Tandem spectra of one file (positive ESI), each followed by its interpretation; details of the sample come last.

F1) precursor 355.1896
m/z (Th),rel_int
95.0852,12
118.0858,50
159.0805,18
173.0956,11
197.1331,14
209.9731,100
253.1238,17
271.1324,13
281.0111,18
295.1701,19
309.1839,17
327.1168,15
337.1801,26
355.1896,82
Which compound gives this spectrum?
Ion formula C22H27O4+; adduct and structure open. It comes off at 12.7 min.

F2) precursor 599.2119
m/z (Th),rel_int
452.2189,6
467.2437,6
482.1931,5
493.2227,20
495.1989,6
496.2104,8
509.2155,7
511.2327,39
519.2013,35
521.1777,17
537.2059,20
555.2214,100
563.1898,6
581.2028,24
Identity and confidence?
Best ion formula, uncertain: C32H31N4O8+. Class: Tetrapyrroles and derivatives. Confidence 0.58. It comes off at 16.5 min.
Peak formulas, by exact mass: m/z 467.2437 C29H31N4O2+; m/z 493.2227 C30H29N4O3+; m/z 496.2104 C31H30NO5+; m/z 509.2155 C30H29N4O4+ loss of C2H2O4; m/z 511.2327 C30H31N4O4+ loss of C2O4; m/z 521.1777 C27H27N3O8+•; m/z 555.2214 C31H31N4O6+ loss of CO2; m/z 563.1898 C32H27N4O6+ loss of 2 H2O; m/z 581.2028 C32H29N4O7+ loss of H2O
Possible structures for C32H30N4O8 [M+H]+ (probability): CC1=C(CC(=O)O)c2cc3nc(cc4[nH]c(cc5[nH]c(cc1n2)c(C)c5CC(=O)O)c(CC(=O)O)c4C)C(CC(=O)O)=C3C: 14%; CC1=C(CC(=O)O)c2cc3nc(cc4[nH]c(cc5[nH]c(cc1n2)c(CC(=O)O)c5C)c(CC(=O)O)c4C)C(CC(=O)O)=C3C: 10%; CC1=C(CC(=O)O)c2cc3[nH]c(cc4[nH]c(cc5nc(cc1n2)C(C)=C5CC(=O)O)c(CC(=O)O)c4C)c(C)c3CC(=O)O: 6%; CC1=C(CC(=O)O)c2cc3[nH]c(cc4[nH]c(cc5nc(cc1n2)C(C)=C5CC(=O)O)c(C)c4CC(=O)O)c(CC(=O)O)c3C: 6%; something else: 64%

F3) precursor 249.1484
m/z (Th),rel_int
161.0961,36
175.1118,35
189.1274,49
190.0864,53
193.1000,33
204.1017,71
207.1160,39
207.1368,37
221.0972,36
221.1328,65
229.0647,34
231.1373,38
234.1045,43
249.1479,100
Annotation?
Ion C15H21O3+, likely [M+H]+ of C15H20O3; structure open. Confidence 0.93. It comes off at 17.1 min.
Peak formulas, by exact mass: m/z 161.0961 C11H13O+ loss of C4H8O2; m/z 175.1118 C12H15O+ loss of C3H6O2; m/z 189.1274 C13H17O+ loss of C2H4O2; m/z 207.1368 C13H19O2+ loss of C2H2O; m/z 231.1373 C15H19O2+ loss of H2O; m/z 249.1479 C15H21O3+ precursor

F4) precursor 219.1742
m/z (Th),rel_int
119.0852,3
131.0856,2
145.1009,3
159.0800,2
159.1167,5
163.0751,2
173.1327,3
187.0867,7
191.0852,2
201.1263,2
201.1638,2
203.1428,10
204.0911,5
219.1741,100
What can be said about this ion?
Ion C15H23O+, likely [M+H]+ of C15H22O; structure open. Confidence 0.80. It comes off at 18.3 min.
Peak formulas, by exact mass: m/z 119.0852 C9H11+; m/z 131.0856 C10H11+ loss of C5H12O; m/z 145.1009 C11H13+ loss of C4H10O; m/z 159.1167 C12H15+ loss of C3H8O; m/z 173.1327 C13H17+ loss of C2H6O; m/z 201.1638 C15H21+ loss of H2O; m/z 203.1428 C14H19O+ loss of CH4; m/z 219.1741 C15H23O+ precursor
Possible structures for C15H22O [M+H]+ (probability): alpha-Cyperone, C=C(C)C1C=C2C(C)C(=O)CCC2(C)CC1: 22%; C=C(C)C1CCC2(C)CCC(C(C)=O)=C2C1: 4%; something else: 74%

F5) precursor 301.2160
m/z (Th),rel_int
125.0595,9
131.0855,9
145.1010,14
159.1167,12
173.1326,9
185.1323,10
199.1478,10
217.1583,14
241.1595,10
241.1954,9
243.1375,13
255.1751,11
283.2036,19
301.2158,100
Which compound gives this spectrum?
Ion formula C20H29O2+; adduct and structure open. Confidence 0.99. It comes off at 17.4 min.
Peak formulas, by exact mass: m/z 125.0595 C7H9O2+; m/z 131.0855 C10H11+; m/z 145.1010 C11H13+; m/z 159.1167 C12H15+; m/z 173.1326 C13H17+; m/z 185.1323 C14H17+; m/z 199.1478 C15H19+; m/z 217.1583 C15H21O+ loss of C5H8O; m/z 241.1954 C18H25+ loss of C2H4O2; m/z 243.1375 C16H19O2+ loss of C4H10; m/z 301.2158 C20H29O2+ precursor

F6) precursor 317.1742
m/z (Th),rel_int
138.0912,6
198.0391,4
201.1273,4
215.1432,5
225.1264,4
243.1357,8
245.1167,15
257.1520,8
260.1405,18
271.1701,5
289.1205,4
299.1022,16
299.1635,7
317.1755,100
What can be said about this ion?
Ion formula C19H25O4+; adduct and structure open. It comes off at 12.0 min.

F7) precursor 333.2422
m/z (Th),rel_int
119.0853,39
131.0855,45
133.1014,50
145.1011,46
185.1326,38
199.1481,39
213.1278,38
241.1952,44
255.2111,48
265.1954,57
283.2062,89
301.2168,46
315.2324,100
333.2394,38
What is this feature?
Ion formula C21H33O3+; adduct and structure open. Confidence 1.00. It comes off at 19.2 min.
Peak formulas, by exact mass: m/z 119.0853 C9H11+; m/z 131.0855 C10H11+; m/z 133.1014 C10H13+; m/z 145.1011 C11H13+; m/z 185.1326 C14H17+; m/z 199.1481 C15H19+; m/z 241.1952 C18H25+ loss of C3H8O3; m/z 255.2111 C19H27+ loss of C2H6O3; m/z 265.1954 C20H25+ loss of CH8O3; m/z 333.2394 C21H33O3+ precursor

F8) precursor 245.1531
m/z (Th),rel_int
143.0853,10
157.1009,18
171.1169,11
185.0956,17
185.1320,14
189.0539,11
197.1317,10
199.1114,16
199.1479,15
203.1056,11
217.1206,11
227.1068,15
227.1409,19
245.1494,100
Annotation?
Precursor loses C2H4 to 217.1206, CH2O2 to 199.1479, C2H6O to 199.1114, C2H4O2 to 185.1320. Small ions: 171.1169 C13H15+, 157.1009 C12H13+, 143.0853 C11H11+. It comes off at 11.2 min.

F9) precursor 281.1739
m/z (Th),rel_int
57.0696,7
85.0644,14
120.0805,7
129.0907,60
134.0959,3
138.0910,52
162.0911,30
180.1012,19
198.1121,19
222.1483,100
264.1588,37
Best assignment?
Best ion formula, uncertain: C16H25O4+. Another ion of the same compound would help confirm this. Much of the strong signal is not assigned to this ion. It comes off at 12.3 min.

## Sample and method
Source given for the study: environmental samples
Mass spectrometer: Q Exactive
Preparation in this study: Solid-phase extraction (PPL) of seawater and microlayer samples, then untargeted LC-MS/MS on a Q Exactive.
Material: dissolved organic matter
Extract: solid-phase extraction (PPL)
Setting: seaspray mesocosm
Study: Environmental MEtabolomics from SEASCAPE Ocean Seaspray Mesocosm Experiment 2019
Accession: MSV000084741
